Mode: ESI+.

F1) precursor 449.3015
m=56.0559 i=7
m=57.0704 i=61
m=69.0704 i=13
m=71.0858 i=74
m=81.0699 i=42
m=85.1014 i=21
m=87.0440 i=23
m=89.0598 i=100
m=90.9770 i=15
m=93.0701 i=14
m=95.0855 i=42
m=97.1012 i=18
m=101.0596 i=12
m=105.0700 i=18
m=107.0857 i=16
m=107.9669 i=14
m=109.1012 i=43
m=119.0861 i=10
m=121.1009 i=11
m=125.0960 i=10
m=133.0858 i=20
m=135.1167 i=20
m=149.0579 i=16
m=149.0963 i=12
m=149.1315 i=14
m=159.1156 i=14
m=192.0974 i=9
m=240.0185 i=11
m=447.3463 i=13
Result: Low-mass fragments fit 135.1167 C10H15+, 121.1009 C9H13+, 119.0861 C9H11+, 109.1012 C8H13+, 107.0857 C8H11+, 105.0700 C8H9+, 97.1012 C7H13+, 95.0855 C7H11+, 93.0701 C7H9+, 89.0598 C4H9O2+, 87.0440 C4H7O2+, 85.1014 C6H13+, 81.0699 C6H9+, 71.0858 C5H11+, 69.0704 C5H9+, 57.0704 C4H9+. Tentative formulas, best first: C25H41N2O5+, score 0.32. Observed at 5.0 min.

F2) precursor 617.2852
m=57.0704 i=6 <C4H9+>
m=58.0423 i=3
m=59.0496 i=24 <C3H7O+>
m=59.9122 i=2
m=71.0858 i=7 <C5H11+>
m=73.0286 i=7 <C3H5O2+>
m=83.0854 i=4 <C6H11+>
m=85.1012 i=5 <C6H13+>
m=87.0442 i=4 <C4H7O2+>
m=89.0600 i=23 <C4H9O2+>
m=93.0704 i=3 <C7H9+>
m=95.0492 i=4 <C6H7O+>
m=95.0854 i=3 <C7H11+>
m=99.0804 i=3 <C6H11O+>
m=105.0337 i=4 <C7H5O+>
m=117.0912 i=5 <C6H13O2+>
m=121.0647 i=4 <C8H9O+>
m=131.0704 i=7 <C6H11O3+>
m=133.0868 i=10 <C6H13O3+>
m=143.1066 i=6 <C8H15O2+>
m=149.0968 i=3 <C10H13O+>
m=317.1703 i=6
m=318.1753 i=6
m=485.3040 i=17 <C26H46O6P+>
m=486.3136 i=6 <C26H47O6P+•>
m=520.7280 i=3
m=568.8645 i=4
m=617.2853 i=100 <C28H51KO10P+ (precursor)>
Result: C28H51KO10P+; most likely C28H51O10P as [M+K]+. No structure assigned. This ion alone may not settle the call. Estimated probability 0.70. Observed at 5.0 min.

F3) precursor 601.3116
m=123.0054 i=2
m=140.9711 i=1
m=177.0289 i=10 <C4H11NaO4P+>
m=179.0681 i=41 <C8H12NaO3+>
m=180.0714 i=3
m=202.9712 i=1
m=213.0287 i=10 <C7H11NaO4P+>
m=215.0440 i=4 <C7H13NaO4P+>
m=231.0396 i=2
m=233.0906 i=2
m=241.0238 i=3 <C8H11NaO5P+>
m=259.0340 i=52 <C8H13NaO6P+>
m=260.0374 i=4
m=287.1008 i=4 <C11H21NaO5P+>
m=315.0962 i=69 <C12H21NaO6P+>
m=316.0999 i=9
m=341.1140 i=1
m=369.1071 i=6 <C15H23NaO7P+>
m=371.1236 i=1
m=397.1059 i=1
m=397.1760 i=2
m=399.1916 i=2
m=425.1697 i=2
m=427.1855 i=3
m=443.1811 i=6 <C19H33NaO8P+>
m=444.1840 i=1
m=471.1754 i=7 <C20H33NaO9P+>
m=472.1808 i=1
m=499.2428 i=22
m=500.2473 i=6
m=501.2592 i=2
m=527.2385 i=15 <C24H41NaO9P+ (C4H10O lost)>
m=528.2431 i=4
m=545.2491 i=12 <C24H43NaO10P+ (C4H8 lost)>
m=546.2519 i=3
m=601.3120 i=100 <C28H51NaO10P+ (precursor)>
Result: C28H51NaO10P+; most likely C28H51O10P as [M+Na]+. No structure assigned. Estimated probability 0.84. Observed at 5.1 min.

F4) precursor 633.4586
m=52.0153 i=1
m=57.0704 i=10 <C4H9+>
m=69.0703 i=3 <C5H9+>
m=71.0859 i=15 <C5H11+>
m=73.0285 i=2 <C3H5O2+>
m=81.0700 i=3 <C6H9+>
m=85.1014 i=8 <C6H13+>
m=87.0442 i=7 <C4H7O2+>
m=89.0598 i=32
m=90.9768 i=12
m=93.0696 i=2 <C7H9+>
m=95.0492 i=2 <C6H7O+>
m=95.0858 i=3 <C7H11+>
m=105.0699 i=2 <C8H9+>
m=109.1013 i=2 <C8H13+>
m=121.0651 i=8 <C8H9O+>
m=133.0863 i=19
m=135.0807 i=3 <C9H11O+>
m=149.0963 i=2 <C10H13O+>
m=149.1330 i=2 <C11H17+>
m=158.9647 i=10
m=163.0755 i=2 <C10H11O2+>
m=165.0915 i=5 <C10H13O2+>
m=175.1477 i=1 <C13H19+>
m=177.1128 i=7
m=226.9515 i=15
m=275.8249 i=1
m=296.0735 i=1
m=303.0802 i=1
m=333.1679 i=5 <C19H25O5+>
m=333.2785 i=5 <C22H37O2+>
m=335.1836 i=2 <C19H27O5+>
m=395.7925 i=1
m=447.3462 i=2
m=448.3499 i=2
m=633.4559 i=100 <C34H65O10+ (precursor)>
Result: Best ion formula, uncertain: C34H65O10+. This ion alone may not settle the call. Estimated probability 0.76. Observed at 5.0 min.

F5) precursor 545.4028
m=57.0704 i=8 <C4H9+>
m=69.0703 i=2 <C5H9+>
m=71.0859 i=7 <C5H11+>
m=73.0287 i=2 <C3H5O2+>
m=73.0651 i=2 <C4H9O+>
m=80.9480 i=2
m=81.0703 i=1 <C6H9+>
m=85.1015 i=6 <C6H13+>
m=87.0443 i=4 <C4H7O2+>
m=89.0597 i=20
m=93.0699 i=2 <C7H9+>
m=95.0857 i=2 <C7H11+>
m=97.1015 i=1 <C7H13+>
m=101.0597 i=2 <C5H9O2+>
m=107.0859 i=2 <C8H11+>
m=109.1016 i=2 <C8H13+>
m=121.0648 i=11 <C8H9O+>
m=129.0552 i=1 <C6H9O3+>
m=133.0858 i=12
m=137.0969 i=1 <C9H13O+>
m=147.0804 i=2 <C10H11O+>
m=149.0602 i=1 <C9H9O2+>
m=149.0963 i=1 <C10H13O+>
m=165.0913 i=5 <C10H13O2+>
m=167.1070 i=1 <C10H15O2+>
m=177.1124 i=5
m=209.1178 i=2 <C12H17O3+>
m=216.9210 i=1
m=233.1153 i=1
m=237.1123 i=1
m=333.2811 i=2
m=359.2085 i=3
m=359.3781 i=1
m=447.3464 i=1
m=487.3455 i=2
m=545.4042 i=100 <C28H58NaO8+ (precursor)>
Result: C28H58NaO8+; most likely C28H58O8 as [M+Na]+. No structure assigned. Class: Organooxygen compounds. This ion alone may not settle the call. Estimated probability 0.80. Observed at 5.0 min.

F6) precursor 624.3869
m=55.0183 i=4
m=57.0704 i=4 <C4H9+>
m=89.0597 i=3
m=101.0237 i=3
m=145.0043 i=3
m=152.9949 i=11 <C3H6O5P+>
m=162.9792 i=13 <C4H4O5P+>
m=180.9897 i=91 <C4H6O6P+>
m=181.9933 i=3
m=188.9950 i=3
m=191.0104 i=5 <C6H8O5P+>
m=199.0002 i=4 <C4H8O7P+>
m=207.0055 i=3
m=216.9896 i=7 <C7H6O6P+>
m=219.0056 i=13 <C7H8O6P+>
m=235.0003 i=41 <C7H8O7P+>
m=236.0038 i=3
m=237.0523 i=16 <C8H14O6P+>
m=244.9845 i=18 <C8H6O7P+>
m=262.9949 i=100 <C8H8O8P+>
m=263.9983 i=8
m=275.0675 i=3
m=291.0625 i=3
m=293.1141 i=7 <C12H22O6P+>
m=319.0578 i=21 <C12H16O8P+>
m=320.0602 i=3
m=349.1768 i=4 <C16H30O6P+>
m=375.1204 i=13
m=376.1236 i=2
m=393.1310 i=8
m=447.3454 i=4
m=449.1940 i=22
m=450.1974 i=5
m=505.2550 i=4
m=523.2648 i=3
m=579.3326 i=3
Result: Best ion formula, uncertain: C30H59NO10P+. Estimated probability 0.67. Observed at 5.1 min.

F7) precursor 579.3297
m=55.0184 i=5 <C3H3O+>
m=57.0704 i=4 <C4H9+>
m=59.0496 i=6 <C3H7O+>
m=101.0234 i=3
m=117.0911 i=2
m=134.9842 i=3
m=145.0049 i=7 <C5H6O3P+>
m=152.9949 i=17 <C3H6O5P+>
m=162.9792 i=18 <C4H4O5P+>
m=180.9898 i=95 <C4H6O6P+>
m=181.9931 i=4
m=188.9950 i=4
m=191.0104 i=5 <C6H8O5P+>
m=199.0002 i=3
m=207.0054 i=5 <C6H8O6P+>
m=216.9900 i=10 <C7H6O6P+>
m=219.0056 i=16 <C7H8O6P+>
m=235.0004 i=50 <C7H8O7P+>
m=236.0036 i=3
m=237.0524 i=15 <C8H14O6P+>
m=244.9846 i=20 <C8H6O7P+>
m=245.9882 i=2
m=262.9950 i=100 <C8H8O8P+>
m=263.9983 i=8
m=275.0681 i=3
m=291.0624 i=3
m=293.1144 i=6 <C12H22O6P+>
m=319.0576 i=19
m=320.0606 i=3
m=337.0677 i=2
m=347.1262 i=2
m=375.1206 i=8
m=393.1311 i=5 <C16H26O9P+>
m=447.3458 i=2
m=449.1938 i=8 <C20H34O9P+>
m=450.1966 i=2
Result: Best ion formula, uncertain: C28H52O10P+. Estimated probability 0.67. Observed at 5.1 min.

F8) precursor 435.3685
m=57.0704 i=28 <C4H9+>
m=69.0703 i=3
m=71.0859 i=28 <C5H11+>
m=73.0651 i=5 <C4H9O+>
m=81.0700 i=1
m=83.0856 i=4 <C6H11+>
m=85.1013 i=18 <C6H13+>
m=87.0441 i=15 <C4H7O2+>
m=89.0598 i=100
m=90.0631 i=4
m=97.1012 i=4 <C7H13+>
m=99.1169 i=2
m=107.0704 i=4
m=111.1168 i=2
m=121.1009 i=1
m=133.0860 i=41
m=134.0893 i=2
m=151.0967 i=6 <C6H15O4+>
m=162.9983 i=3
m=177.1124 i=5
m=195.1228 i=3
m=239.1494 i=6 <C10H23O6+>
Result: [M+H]+ of C24H50O6; a weak lead is CCCCCCCCCCCCCCOCCOCCOCCOCCOCCO or something close to it. Class: Organooxygen compounds. Estimated probability 0.54. Observed at 5.0 min.
Ranked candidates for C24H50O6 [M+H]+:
CCCCCCCCCCCCCCOCCOCCOCCOCCOCCO: 54%
something else: 46%

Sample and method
Species: Homo sapiens
Mass spectrometer: Q Exactive
Run details: method: C18 reverse phase, positive ESI, Q Exactive; material: oral cavity swab; extract: ethanol-water (9:1); time: day 9
Tags: SEED, untargeted metabolomics, fecal
